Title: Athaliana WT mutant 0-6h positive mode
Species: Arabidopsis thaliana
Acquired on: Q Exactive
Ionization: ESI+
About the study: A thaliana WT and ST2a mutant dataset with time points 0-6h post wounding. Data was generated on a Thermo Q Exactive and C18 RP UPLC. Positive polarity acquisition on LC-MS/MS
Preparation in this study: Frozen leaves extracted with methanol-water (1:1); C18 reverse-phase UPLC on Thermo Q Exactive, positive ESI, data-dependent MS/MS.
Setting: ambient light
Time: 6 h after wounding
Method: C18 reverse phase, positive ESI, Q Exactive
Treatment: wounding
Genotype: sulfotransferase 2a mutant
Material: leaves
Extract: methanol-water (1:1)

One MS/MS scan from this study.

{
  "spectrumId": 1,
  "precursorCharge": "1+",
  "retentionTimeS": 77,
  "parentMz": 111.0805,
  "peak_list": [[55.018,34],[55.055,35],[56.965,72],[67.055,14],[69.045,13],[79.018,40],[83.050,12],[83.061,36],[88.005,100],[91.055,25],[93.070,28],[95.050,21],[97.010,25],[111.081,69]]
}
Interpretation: C7H11O+; most likely C7H10O as [M+H]+. No structure assigned.
